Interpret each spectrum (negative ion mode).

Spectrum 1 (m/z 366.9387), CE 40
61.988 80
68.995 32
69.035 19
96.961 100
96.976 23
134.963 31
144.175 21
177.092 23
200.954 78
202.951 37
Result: Likely inorganic or metal-containing ion. (p = 0.80). RT = 12.4 min

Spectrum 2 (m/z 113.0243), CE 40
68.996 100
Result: Tentative composition C5H5O3-. Some main peaks are unassigned, so the spectrum may be mixed. The spectrum may be mixed. RT = 12.4 min

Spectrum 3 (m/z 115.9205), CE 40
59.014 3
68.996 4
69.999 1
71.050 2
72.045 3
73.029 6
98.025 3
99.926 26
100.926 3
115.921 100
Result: Formula: undetermined. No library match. RT = 12.3 min

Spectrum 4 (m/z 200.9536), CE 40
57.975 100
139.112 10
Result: Likely inorganic or metal-containing ion. (p = 0.80) The spectrum may be mixed. RT = 12.4 min

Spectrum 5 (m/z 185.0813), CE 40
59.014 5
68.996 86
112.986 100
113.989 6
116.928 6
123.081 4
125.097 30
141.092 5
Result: Tentative composition C9H13O4-. This spectrum alone may not be enough to confirm it. Some main peaks are unassigned, so the spectrum may be mixed. RT = 12.3 min

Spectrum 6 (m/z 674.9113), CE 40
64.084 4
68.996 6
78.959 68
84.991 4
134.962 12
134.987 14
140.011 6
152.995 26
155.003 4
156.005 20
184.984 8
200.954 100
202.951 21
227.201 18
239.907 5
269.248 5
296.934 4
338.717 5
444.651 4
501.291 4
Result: Likely inorganic or metal-containing ion. (p = 0.80). RT = 12.4 min

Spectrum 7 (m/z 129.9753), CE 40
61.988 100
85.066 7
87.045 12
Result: Formula: undetermined. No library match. RT = 12.3 min

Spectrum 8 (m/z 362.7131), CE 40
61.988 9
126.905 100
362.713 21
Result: Likely inorganic or metal-containing ion. (p = 0.80). RT = 12.3 min

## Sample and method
Organism or sample type: Caenorhabditis elegans
Treatment: heat shock
Method: negative mode
Fraction: 4-4.5 min
Run details: fractionation: fraction 4-4.5 min
Title: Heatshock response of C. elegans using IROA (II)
